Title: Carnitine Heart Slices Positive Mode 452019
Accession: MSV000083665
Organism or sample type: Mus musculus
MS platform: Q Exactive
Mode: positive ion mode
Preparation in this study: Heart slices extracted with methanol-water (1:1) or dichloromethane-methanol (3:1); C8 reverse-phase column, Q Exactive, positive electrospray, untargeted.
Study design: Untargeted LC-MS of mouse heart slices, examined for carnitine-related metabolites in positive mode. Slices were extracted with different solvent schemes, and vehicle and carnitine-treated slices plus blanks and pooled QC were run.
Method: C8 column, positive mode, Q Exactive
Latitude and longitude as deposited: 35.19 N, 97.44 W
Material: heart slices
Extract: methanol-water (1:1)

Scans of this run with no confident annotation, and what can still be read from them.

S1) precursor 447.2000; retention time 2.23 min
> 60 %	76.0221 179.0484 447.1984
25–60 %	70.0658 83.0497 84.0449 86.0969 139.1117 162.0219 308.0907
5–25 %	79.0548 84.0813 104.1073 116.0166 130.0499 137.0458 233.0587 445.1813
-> By mass alone: 130.0499 C5H8NO3+, 104.1073 C5H14NO+, 86.0969 C5H12N+, 84.0813 C5H10N+, 84.0449 C4H6NO+, 83.0497 C5H7O+, 79.0548 C6H7+, 70.0658 C4H8N+. Possible markers: 104.1073 (choline), 84.0813 (lysine or pipecolate immonium), 84.0449 (glutamate or glutamine fragment).

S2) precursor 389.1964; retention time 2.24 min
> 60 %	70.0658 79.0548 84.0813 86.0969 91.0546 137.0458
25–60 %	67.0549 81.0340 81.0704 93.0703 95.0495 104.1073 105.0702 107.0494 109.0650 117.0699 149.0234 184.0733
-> By mass alone: 117.0699 C9H9+, 105.0702 C8H9+, 104.1073 C5H14NO+, 95.0495 C6H7O+, 93.0703 C7H9+, 91.0546 C7H7+, 86.0969 C5H12N+, 84.0813 C5H10N+, 81.0704 C6H9+, 81.0340 C5H5O+, 79.0548 C6H7+, 70.0658 C4H8N+, 67.0549 C5H7+. Possible markers: 104.1073 (choline), 91.0546 (benzyl or tropylium), 84.0813 (lysine or pipecolate immonium).

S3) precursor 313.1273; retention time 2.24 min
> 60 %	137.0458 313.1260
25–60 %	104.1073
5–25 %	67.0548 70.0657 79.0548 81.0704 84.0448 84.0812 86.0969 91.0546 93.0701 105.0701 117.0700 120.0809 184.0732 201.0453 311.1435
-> By mass alone: 120.0809 C8H10N+, 117.0700 C9H9+, 105.0701 C8H9+, 104.1073 C5H14NO+, 93.0701 C7H9+, 91.0546 C7H7+, 86.0969 C5H12N+, 84.0812 C5H10N+, 84.0448 C4H6NO+, 81.0704 C6H9+, 79.0548 C6H7+, 70.0657 C4H8N+, 67.0548 C5H7+. Possible markers: 120.0809 (phenylalanine immonium), 104.1073 (choline), 91.0546 (benzyl or tropylium).

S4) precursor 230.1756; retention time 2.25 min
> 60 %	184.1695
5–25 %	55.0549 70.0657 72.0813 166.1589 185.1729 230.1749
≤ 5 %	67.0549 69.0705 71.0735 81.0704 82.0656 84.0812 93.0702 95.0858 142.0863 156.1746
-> C12H24NO3+; most likely C12H23NO3 as [M+H]+. No structure assigned.
Peaks:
55.0549: C4H7+
70.0657: C4H8N+
72.0813: C4H10N+
166.1589: C11H20N+
184.1695: C11H22NO+
230.1749: C12H24NO3+ precursor

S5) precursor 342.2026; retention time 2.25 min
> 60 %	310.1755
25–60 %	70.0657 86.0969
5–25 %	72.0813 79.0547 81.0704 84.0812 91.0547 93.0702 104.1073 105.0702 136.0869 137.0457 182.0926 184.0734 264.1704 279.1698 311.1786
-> By mass alone: 136.0869 C7H10N3+, 105.0702 C8H9+, 104.1073 C5H14NO+, 93.0702 C7H9+, 91.0547 C7H7+, 86.0969 C5H12N+, 84.0812 C5H10N+, 81.0704 C6H9+, 79.0547 C6H7+, 72.0813 C4H10N+, 70.0657 C4H8N+. Possible markers: 104.1073 (choline), 84.0812 (lysine or pipecolate immonium), 70.0657 (proline immonium). Ranked ion formulas (unconfirmed): C16H28N3O5+ (score 0.11, explains 95%).

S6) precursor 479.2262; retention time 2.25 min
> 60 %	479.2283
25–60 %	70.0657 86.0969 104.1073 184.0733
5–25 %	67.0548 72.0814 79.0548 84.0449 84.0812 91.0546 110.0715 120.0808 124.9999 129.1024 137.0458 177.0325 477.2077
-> By mass alone: 120.0808 C8H10N+, 104.1073 C5H14NO+, 91.0546 C7H7+, 86.0969 C5H12N+, 84.0812 C5H10N+, 84.0449 C4H6NO+, 79.0548 C6H7+, 72.0814 C4H10N+, 70.0657 C4H8N+, 67.0548 C5H7+. Possible markers: 104.1073 (choline), 84.0812 (lysine or pipecolate immonium), 84.0449 (glutamate or glutamine fragment).

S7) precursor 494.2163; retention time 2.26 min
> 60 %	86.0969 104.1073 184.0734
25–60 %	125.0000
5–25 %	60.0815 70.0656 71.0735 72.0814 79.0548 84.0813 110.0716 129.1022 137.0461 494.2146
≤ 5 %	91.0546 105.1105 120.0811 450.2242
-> By mass alone: 104.1073 C5H14NO+, 86.0969 C5H12N+, 84.0813 C5H10N+, 79.0548 C6H7+, 72.0814 C4H10N+, 70.0656 C4H8N+, 60.0815 C3H10N+. Possible markers: 104.1073 (choline).

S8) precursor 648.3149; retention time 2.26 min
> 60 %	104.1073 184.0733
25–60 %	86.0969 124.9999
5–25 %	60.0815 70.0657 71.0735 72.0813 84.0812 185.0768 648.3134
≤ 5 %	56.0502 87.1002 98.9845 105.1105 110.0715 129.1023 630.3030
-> By mass alone: 104.1073 C5H14NO+, 86.0969 C5H12N+, 84.0812 C5H10N+, 72.0813 C4H10N+, 70.0657 C4H8N+, 60.0815 C3H10N+. Possible markers: 104.1073 (choline).

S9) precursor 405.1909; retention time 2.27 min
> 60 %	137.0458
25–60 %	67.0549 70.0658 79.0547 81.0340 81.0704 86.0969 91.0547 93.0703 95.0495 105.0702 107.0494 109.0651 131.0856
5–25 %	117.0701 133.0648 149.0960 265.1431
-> By mass alone: 131.0856 C10H11+, 117.0701 C9H9+, 105.0702 C8H9+, 93.0703 C7H9+, 91.0547 C7H7+, 86.0969 C5H12N+, 81.0704 C6H9+, 81.0340 C5H5O+, 79.0547 C6H7+, 70.0658 C4H8N+, 67.0549 C5H7+. Possible markers: 91.0547 (benzyl or tropylium), 70.0658 (proline immonium). Ranked ion formulas (unconfirmed): C23H25N4O3+ (score 0.30, explains 100%).

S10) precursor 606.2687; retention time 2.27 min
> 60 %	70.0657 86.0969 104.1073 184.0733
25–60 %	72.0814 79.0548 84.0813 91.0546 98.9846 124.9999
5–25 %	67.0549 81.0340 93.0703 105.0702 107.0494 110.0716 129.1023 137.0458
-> By mass alone: 105.0702 C8H9+, 104.1073 C5H14NO+, 93.0703 C7H9+, 91.0546 C7H7+, 86.0969 C5H12N+, 84.0813 C5H10N+, 81.0340 C5H5O+, 79.0548 C6H7+, 72.0814 C4H10N+, 70.0657 C4H8N+, 67.0549 C5H7+. Possible markers: 104.1073 (choline), 91.0546 (benzyl or tropylium), 84.0813 (lysine or pipecolate immonium).

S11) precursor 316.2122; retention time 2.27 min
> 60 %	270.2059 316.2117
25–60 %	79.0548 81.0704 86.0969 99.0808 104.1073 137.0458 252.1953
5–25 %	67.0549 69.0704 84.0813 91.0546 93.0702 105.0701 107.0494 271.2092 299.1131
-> Best ion formula, uncertain: C16H30NO5+.
Peaks:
67.0549: C5H7+
69.0704: C5H9+
79.0548: C6H7+
81.0704: C6H9+
84.0813: C5H10N+
86.0969: C5H12N+
91.0546: C7H7+
93.0702: C7H9+
99.0808: C6H11O+
104.1073: C5H14NO+
105.0701: C8H9+
107.0494: C7H7O+
252.1953: C15H26NO2+
270.2059: C15H28NO3+
316.2117: C16H30NO5+ precursor

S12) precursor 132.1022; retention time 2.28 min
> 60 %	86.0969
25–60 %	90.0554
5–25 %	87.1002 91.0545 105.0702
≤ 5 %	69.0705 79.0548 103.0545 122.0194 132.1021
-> [M+H]+ of C6H13NO2; a weak lead is Leucine, CC(C)CC(N)C(=O)O or something close to it.
Ranked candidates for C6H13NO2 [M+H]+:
Leucine, CC(C)CC(N)C(=O)O (0.64)
Isoleucine, CCC(C)C(N)C(=O)O (0.05)
none of these (0.31)
Peaks:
69.0705: C5H9+
86.0969: C5H12N+
90.0554: C3H8NO2+
132.1021: C6H14NO2+ precursor

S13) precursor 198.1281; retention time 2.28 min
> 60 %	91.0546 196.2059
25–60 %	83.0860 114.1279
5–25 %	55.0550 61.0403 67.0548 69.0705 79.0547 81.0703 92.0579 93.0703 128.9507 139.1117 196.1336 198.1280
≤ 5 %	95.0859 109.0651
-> Best ion formula, uncertain: C14H16N+.

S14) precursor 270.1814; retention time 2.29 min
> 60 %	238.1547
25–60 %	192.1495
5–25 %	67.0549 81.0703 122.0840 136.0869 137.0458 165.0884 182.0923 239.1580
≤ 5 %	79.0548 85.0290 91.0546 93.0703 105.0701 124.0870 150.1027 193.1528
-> By mass alone: 136.0869 C7H10N3+, 81.0703 C6H9+, 67.0549 C5H7+. Ranked ion formulas (unconfirmed): C13H24N3O3+ (score 0.15, explains 82%).

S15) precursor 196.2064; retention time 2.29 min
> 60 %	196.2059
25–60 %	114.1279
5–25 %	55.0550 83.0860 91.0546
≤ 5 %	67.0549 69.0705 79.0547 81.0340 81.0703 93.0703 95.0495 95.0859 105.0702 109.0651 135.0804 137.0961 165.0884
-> C13H26N+; most likely C13H25N as [M+H]+. No structure assigned.
Ranked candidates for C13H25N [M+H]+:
N,N-Dicyclohexylmethylamine, CN(C1CCCCC1)C1CCCCC1 (0.15)
none of these (0.85)
Peaks:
55.0550: C4H7+
67.0549: C5H7+
69.0705: C5H9+
79.0547: C6H7+
81.0703: C6H9+
83.0860: C6H11+
93.0703: C7H9+
95.0859: C7H11+
114.1279: C7H16N+
196.2059: C13H26N+ precursor
